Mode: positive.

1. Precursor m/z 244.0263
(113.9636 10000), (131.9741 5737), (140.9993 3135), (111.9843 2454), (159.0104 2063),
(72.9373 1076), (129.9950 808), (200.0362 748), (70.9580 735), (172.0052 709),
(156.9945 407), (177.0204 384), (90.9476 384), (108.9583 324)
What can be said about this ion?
Reads as inorganic or metal-containing ion. (p = 0.80). Elutes at 102 s.

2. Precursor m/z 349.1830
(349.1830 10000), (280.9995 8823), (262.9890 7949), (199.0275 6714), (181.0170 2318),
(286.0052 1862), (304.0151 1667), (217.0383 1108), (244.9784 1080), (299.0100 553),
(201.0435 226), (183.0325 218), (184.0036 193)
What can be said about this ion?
The ion is C14H30NaO8+. Another ion of the same compound would help confirm this. Much of the strong signal is not assigned to this ion. Elutes at 220 s.

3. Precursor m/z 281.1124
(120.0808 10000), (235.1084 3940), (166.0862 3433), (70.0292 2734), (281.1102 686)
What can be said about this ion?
[M+H]+ of C13H16N2O5; best candidate, uncertain: beta-aspartyl-phenylalanine, NC(CC(=O)NC(Cc1ccccc1)C(=O)O)C(=O)O. (p = 0.61). Elutes at 130 s.
Peaks: 70.0292 C3H4NO+; 120.0808 C8H10N+; 166.0862 C9H12NO2+; 235.1084 C12H15N2O3+; 281.1102 precursor
Structure candidates for C13H16N2O5 [M+H]+, most likely first: beta-aspartyl-phenylalanine, NC(CC(=O)NC(Cc1ccccc1)C(=O)O)C(=O)O (0.61); Asp-Phe, NC(CC(=O)O)C(=O)NC(Cc1ccccc1)C(=O)O (0.05); other (0.34)

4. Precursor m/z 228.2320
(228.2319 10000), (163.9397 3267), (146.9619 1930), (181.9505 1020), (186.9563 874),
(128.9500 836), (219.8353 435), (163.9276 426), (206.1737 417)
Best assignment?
Reads as inorganic or metal-containing ion. (p = 0.80). Elutes at 173 s.

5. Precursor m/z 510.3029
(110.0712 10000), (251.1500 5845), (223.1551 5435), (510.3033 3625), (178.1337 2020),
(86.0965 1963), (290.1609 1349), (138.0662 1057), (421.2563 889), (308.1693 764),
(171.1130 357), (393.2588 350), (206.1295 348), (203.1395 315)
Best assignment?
Tentatively CC(C)CC(NC(=O)CNC(=O)C(CC(C)C)NC(=O)C(N)Cc1cnc[nH]1)C(=O)NC(C)C(=O)O or a related isomer (C23H39N7O6, [M+H]+). Likely class: Polypeptides. (p = 0.52). Elutes at 213 s.
Peaks: 86.0965 C5H12N+; 110.0712 C5H8N3+; 138.0662 C6H8N3O+; 178.1337 C10H16N3+; 223.1551 C11H19N4O+; 251.1500 C12H19N4O2+; 421.2563 C20H33N6O4+; 510.3033 precursor
Structure candidates for C23H39N7O6 [M+H]+, most likely first: CC(C)CC(NC(=O)CNC(=O)C(CC(C)C)NC(=O)C(N)Cc1cnc[nH]1)C(=O)NC(C)C(=O)O (0.32); CCC(C)C(NC(=O)C(N)Cc1cnc[nH]1)C(=O)NCC(=O)NC(CC(C)C)C(=O)NC(C)C(=O)O (in silico) (0.03); other (0.65)

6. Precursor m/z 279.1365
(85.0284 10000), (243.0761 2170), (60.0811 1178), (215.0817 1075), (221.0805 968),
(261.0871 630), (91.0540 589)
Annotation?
Ion formula probably C11H23N2O4S+. (p = 0.51). Elutes at 217 s.
Peaks: 60.0811 C3H10N+; 85.0284 C4H5O2+; 91.0540 C7H7+

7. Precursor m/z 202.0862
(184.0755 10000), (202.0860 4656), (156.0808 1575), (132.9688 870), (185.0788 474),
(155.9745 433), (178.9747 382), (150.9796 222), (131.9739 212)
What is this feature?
Losses from the precursor: H2O to 184.0755, CH2O2 to 156.0808. Candidate ion formulas, none certain: C12H12NO2+ (score 0.91, explains 41%). Top candidate: [M+H]+ of C12H11NO2. Under C12H12NO2+: fragments: 184.0755 C12H10NO+, 156.0808 C11H10N+. Elutes at 101 s.

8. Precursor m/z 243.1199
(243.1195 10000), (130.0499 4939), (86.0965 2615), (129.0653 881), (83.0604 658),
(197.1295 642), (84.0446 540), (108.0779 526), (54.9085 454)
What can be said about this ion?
Low-mass fragments fit 86.0965 C5H12N+, 84.0446 C4H6NO+, 83.0604 C4H7N2+. Elutes at 202 s.

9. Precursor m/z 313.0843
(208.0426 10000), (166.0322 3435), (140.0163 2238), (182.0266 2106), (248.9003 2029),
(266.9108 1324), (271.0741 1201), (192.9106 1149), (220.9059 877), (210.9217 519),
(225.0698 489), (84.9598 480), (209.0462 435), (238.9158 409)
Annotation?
[M+H]+ of C13H16N2O5S, probably Acetaminophen mercapturate, CC(=O)Nc1ccc(O)c(SCC(NC(C)=O)C(=O)O)c1. Likely class: Carboxylic acids and derivatives. (p = 0.72). Elutes at 195 s.
Peaks: 140.0163 C6H6NOS+; 166.0322 C8H8NOS+; 182.0266 C8H8NO2S+ (*Sc1cc(NC(C)=O)ccc1O); 208.0426 C10H10NO2S+; 225.0698 C10H13N2O2S+; 271.0741 C11H15N2O4S+
Structure candidates for C13H16N2O5S [M+H]+, most likely first: Acetaminophen mercapturate, CC(=O)Nc1ccc(O)c(SCC(NC(C)=O)C(=O)O)c1 (0.72); other (0.28)

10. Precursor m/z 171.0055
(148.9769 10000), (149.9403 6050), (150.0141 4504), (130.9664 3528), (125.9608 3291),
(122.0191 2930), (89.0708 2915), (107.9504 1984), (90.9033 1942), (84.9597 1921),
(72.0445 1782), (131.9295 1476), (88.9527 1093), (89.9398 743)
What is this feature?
Reads as inorganic or metal-containing ion. (p = 0.80). Elutes at 137 s.

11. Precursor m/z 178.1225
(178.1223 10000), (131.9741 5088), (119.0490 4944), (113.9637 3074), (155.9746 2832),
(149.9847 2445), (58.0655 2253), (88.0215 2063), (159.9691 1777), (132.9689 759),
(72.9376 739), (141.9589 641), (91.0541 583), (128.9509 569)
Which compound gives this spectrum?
The ion is C11H16NO+. Much of the strong signal is not assigned to this ion. Elutes at 103 s.

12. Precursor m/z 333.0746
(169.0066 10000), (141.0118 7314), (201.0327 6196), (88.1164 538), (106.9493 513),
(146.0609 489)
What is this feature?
[M+H]+ of C12H16N2O7S, probably COC(=O)Cc1cn(C2OC(CO)C(O)C2O)c(=S)[nH]c1=O. Likely class: Pyrimidine nucleosides. (p = 0.73). Elutes at 116 s.
Peaks: 141.0118 C5H5N2OS+; 146.0609 C9H8NO+; 169.0066 C6H5N2O2S+; 201.0327 C7H9N2O3S+ (*n1cc(CC(=O)OC)c(=O)[nH]c1=S)
Structure candidates, most likely first: COC(=O)Cc1cn(C2OC(CO)C(O)C2O)c(=S)[nH]c1=O as [M+H]+ (0.73); COC(=O)CSc1[nH]c(=O)cc[n+]1C1OC(CO)C(O)C1O as [M+H]+ (0.04); other (0.23)

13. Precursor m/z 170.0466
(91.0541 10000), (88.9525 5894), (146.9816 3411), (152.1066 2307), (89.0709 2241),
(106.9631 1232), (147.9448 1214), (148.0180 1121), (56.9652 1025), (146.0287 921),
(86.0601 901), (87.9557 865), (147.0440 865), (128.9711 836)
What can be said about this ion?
Low-mass fragments fit 91.0541 C7H7+. Elutes at 195 s.

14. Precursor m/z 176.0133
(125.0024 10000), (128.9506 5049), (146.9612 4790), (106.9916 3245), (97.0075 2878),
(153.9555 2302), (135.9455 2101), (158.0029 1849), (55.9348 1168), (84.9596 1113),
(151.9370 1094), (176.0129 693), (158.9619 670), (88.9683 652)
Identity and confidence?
Losses from the precursor: H2O to 158.0029. Elutes at 214 s.

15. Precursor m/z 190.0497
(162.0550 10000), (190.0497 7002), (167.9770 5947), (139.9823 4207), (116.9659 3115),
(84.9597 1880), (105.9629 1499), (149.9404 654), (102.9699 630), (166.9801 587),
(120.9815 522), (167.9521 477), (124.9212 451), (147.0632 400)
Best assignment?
[M+H]+ of C10H7NO3, probably Kynurenic acid, O=C(O)c1cc(=O)c2ccccc2[nH]1. Elutes at 150 s.

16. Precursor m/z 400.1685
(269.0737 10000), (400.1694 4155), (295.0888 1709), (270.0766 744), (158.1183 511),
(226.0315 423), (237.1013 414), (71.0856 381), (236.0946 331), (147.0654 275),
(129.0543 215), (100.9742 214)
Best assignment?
[M+H]+ of C21H25N3O3S; best candidate, uncertain: 7-Hydroxy Quetiapine, OCCOCCN1CCN(C2=Nc3ccc(O)cc3Sc3ccccc32)CC1. Likely class: Benzothiazepines. (p = 0.67). Elutes at 221 s.
Peaks: 158.1183 C8H16NO2+; 226.0315 C13H8NOS+; 237.1013 C15H13N2O+; 269.0737 C15H13N2OS+; 295.0888 C17H15N2OS+; 400.1694 precursor
Structure candidates for C21H25N3O3S [M+H]+, most likely first: 7-Hydroxy Quetiapine, OCCOCCN1CCN(C2=Nc3ccc(O)cc3Sc3ccccc32)CC1 (0.67); Quetiapine Sulfoxide, [O-][S+]1c2ccccc2N=C(N2CCN(CCOCCO)CC2)c2ccccc21 (0.06); OCCOCCN1CCN(C2=Nc3cc(O)ccc3Sc3ccccc32)CC1 (0.04); other (0.23)

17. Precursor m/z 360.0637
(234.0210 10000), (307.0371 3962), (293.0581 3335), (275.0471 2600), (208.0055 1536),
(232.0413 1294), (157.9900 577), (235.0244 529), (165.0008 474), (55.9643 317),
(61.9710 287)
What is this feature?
Probably not a sample metabolite as such: iron adduct ion, FeC15H18N3O4+. (p = 0.63). Elutes at 197 s.

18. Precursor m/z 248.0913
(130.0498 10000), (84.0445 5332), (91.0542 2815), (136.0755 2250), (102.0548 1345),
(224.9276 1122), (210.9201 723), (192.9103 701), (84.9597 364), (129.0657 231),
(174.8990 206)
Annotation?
Tentatively N-Phenylacetylglutamic acid, O=C(O)CCC(NC(=O)Cc1ccccc1)C(=O)O or a related isomer (C13H15NO5, [M+H-H2O]+). (p = 0.62). Elutes at 197 s.
Peaks: 84.0445 C4H6NO+; 91.0542 C7H7+; 102.0548 C4H8NO2+; 130.0498 C5H8NO3+; 136.0755 C8H10NO+
Structure candidates for C13H15NO5 [M+H-H2O]+, most likely first: N-Phenylacetylglutamic acid, O=C(O)CCC(NC(=O)Cc1ccccc1)C(=O)O (0.44); other (0.56)

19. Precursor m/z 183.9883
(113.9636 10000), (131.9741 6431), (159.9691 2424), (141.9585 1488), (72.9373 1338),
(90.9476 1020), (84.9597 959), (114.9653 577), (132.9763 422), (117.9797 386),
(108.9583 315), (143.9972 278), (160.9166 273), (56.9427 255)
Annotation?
Reads as inorganic or metal-containing ion. (p = 0.80). Elutes at 112 s.

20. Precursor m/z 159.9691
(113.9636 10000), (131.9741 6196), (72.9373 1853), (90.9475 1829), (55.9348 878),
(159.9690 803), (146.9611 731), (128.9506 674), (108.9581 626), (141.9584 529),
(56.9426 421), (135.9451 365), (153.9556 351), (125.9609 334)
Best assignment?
Reads as inorganic or metal-containing ion. (p = 0.80). Elutes at 166 s.

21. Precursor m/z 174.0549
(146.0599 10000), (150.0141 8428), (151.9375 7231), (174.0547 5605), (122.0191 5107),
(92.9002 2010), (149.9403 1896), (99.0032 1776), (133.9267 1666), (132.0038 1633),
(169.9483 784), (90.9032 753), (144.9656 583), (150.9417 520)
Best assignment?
Ion formula probably C10H8NO2+. This spectrum alone may not be enough to confirm it. Much of the strong signal is not assigned to this ion. Elutes at 133 s.

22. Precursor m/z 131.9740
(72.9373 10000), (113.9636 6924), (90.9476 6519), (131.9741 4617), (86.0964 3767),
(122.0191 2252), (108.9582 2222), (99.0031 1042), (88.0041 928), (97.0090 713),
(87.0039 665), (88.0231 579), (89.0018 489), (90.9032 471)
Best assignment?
Probably not a sample metabolite as such: iron adduct ion, FeC2H6NO2+. (p = 0.97). Elutes at 107 s.

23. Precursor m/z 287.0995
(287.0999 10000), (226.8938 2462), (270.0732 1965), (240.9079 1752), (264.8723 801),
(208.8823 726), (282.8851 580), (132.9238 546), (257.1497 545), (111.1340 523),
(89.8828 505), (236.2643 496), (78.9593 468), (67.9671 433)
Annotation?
The ion is C13H16N2NaO4+. Another ion of the same compound would help confirm this. Elutes at 194 s.

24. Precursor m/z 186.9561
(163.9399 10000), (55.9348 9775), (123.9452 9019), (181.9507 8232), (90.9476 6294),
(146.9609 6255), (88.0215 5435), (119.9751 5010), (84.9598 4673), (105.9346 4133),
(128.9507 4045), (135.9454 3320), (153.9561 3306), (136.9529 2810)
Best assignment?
Reads as inorganic or metal-containing ion. (p = 0.80). Elutes at 205 s.

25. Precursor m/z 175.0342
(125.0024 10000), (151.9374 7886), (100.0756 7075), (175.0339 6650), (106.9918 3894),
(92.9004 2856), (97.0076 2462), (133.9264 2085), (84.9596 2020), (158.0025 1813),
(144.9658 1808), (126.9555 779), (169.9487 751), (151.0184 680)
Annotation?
Unknown. Elutes at 102 s.

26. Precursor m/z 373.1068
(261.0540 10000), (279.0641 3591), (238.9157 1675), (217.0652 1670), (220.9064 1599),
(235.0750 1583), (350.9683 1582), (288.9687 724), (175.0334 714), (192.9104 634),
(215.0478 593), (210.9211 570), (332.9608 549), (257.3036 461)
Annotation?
Candidate ion formulas, none certain: C23H17O5+ (score 0.28, explains 38%). Elutes at 102 s.

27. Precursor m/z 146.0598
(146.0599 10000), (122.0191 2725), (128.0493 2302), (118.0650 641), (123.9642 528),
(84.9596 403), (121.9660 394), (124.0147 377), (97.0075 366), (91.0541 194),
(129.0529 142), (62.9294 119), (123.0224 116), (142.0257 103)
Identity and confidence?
The ion is C9H8NO+. Elutes at 215 s.

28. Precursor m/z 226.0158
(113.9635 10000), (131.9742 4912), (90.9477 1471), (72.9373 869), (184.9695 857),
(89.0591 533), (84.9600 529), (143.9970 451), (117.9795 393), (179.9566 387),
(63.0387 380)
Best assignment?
Probably not a sample metabolite as such: iron adduct ion, FeC5H15N2O2Cl+. (p = 0.75). Elutes at 123 s.

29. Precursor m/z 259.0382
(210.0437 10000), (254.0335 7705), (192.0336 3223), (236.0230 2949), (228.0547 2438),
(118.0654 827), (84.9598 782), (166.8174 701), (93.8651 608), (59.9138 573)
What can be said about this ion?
Reads as metal adduct ion. (p = 0.66). Elutes at 175 s.

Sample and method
Species: Homo sapiens
MS platform: Q Exactive
Method: C18 Polar column, Q Exactive, LC-MS/MS
Material: serum (NIST SRM 1950)
Dose: dilution factor 1
Extract: 80% ethanol
Project: NIST 1950 Serum SRM serial dilution analyzed with Feature Based Molecular Networking
